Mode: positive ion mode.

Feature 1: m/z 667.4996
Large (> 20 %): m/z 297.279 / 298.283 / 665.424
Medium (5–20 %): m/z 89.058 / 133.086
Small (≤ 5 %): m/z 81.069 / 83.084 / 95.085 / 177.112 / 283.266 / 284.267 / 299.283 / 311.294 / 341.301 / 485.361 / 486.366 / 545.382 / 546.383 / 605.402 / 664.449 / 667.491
Fragments with one fitting formula: 133.086 C6H13O3+, 89.058 C4H9O2+. Observed at 6.9 min.

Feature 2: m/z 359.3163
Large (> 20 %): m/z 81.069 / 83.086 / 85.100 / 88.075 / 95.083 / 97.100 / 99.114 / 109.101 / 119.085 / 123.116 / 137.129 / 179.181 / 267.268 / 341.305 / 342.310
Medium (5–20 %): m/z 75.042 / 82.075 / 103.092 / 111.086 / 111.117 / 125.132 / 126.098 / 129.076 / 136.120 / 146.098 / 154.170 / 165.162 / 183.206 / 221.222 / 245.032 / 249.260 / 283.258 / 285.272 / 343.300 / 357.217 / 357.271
Likely the lipid MG 18:0 (C21H42O4, [M+H]+). Observed at 6.9 min.
Annotated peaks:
  81.069 C6H9+
  83.086 C6H11+
  85.100 C6H13+
  97.100 C7H13+
  109.101 C8H13+
  111.117 C8H15+
  119.085 C9H11+
  123.116 C9H15+
  125.132 C9H17+
  165.162 C12H21+
  267.268 C18H35O+ (C3H8O3 lost)
  341.305 C21H41O3+ (H2O lost)

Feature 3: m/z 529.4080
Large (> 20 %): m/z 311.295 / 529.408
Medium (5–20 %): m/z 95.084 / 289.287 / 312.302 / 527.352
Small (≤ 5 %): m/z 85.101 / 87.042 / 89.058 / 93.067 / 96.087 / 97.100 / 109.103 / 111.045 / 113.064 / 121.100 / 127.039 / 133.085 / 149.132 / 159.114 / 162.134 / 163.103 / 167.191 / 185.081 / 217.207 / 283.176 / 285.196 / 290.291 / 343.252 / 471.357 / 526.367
Tentative composition C30H57O7+. This ion alone may not settle the call. Observed at 7.0 min.

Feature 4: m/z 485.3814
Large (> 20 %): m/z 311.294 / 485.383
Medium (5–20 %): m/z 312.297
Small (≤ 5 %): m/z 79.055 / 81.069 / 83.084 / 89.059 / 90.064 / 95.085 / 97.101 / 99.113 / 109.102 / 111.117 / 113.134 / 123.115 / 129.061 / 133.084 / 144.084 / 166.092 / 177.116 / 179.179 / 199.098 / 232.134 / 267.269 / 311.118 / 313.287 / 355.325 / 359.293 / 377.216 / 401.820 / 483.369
Fragments with one fitting formula: 109.102 C8H13+, 95.085 C7H11+, 89.059 C4H9O2+. Observed at 7.0 min.

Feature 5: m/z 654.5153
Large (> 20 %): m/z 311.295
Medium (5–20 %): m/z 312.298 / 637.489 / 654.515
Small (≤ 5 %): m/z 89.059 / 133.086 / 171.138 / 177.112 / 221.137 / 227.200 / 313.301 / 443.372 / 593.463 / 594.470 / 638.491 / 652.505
Likely CCCCCCCCCCCCCCCCCC(=O)OCCOCCOCCOCCOCCOCCOCCOCCO or a close isomer (C34H68O10, [M+NH4]+). Class: Fatty Acyls. Observed at 7.3 min.
Annotated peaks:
  311.295 C20H39O2+
  637.489 C34H69O10+ (NH3 lost)
  654.515 precursor
Possible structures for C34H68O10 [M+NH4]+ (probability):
  73% CCCCCCCCCCCCCCCCCC(=O)OCCOCCOCCOCCOCCOCCOCCOCCO
  27% none of these

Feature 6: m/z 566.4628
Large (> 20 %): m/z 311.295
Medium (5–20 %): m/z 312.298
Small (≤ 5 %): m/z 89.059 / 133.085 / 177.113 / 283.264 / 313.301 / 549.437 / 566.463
Likely CCCCCCCCCCCCCCCCCC(=O)OCCOCCOCCOCCOCCOCCO or a close isomer (C30H60O8, [M+NH4]+). Observed at 7.3 min.
Annotated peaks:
  311.295 C20H39O2+
  549.437 C30H61O8+ (NH3 lost)
  566.463 precursor
Possible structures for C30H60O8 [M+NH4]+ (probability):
  72% CCCCCCCCCCCCCCCCCC(=O)OCCOCCOCCOCCOCCOCCO
  28% none of these

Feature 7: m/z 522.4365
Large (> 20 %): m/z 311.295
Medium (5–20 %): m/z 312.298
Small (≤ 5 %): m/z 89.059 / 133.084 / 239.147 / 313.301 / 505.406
The ion is C28H60NO7+. Some main peaks are unassigned, so the spectrum may be mixed. Observed at 7.3 min.

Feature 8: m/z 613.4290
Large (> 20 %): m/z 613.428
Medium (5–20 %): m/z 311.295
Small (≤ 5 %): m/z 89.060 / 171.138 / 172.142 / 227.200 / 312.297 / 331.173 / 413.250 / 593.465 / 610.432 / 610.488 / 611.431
The ion is C32H62NaO9+. This scan alone may not settle the call. Observed at 7.4 min.

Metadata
Sample origin: Homo sapiens
Instrument: maXis
Material: feces (swab extract)
Extract: 90% ethanol
Project: AMG 500 09202016
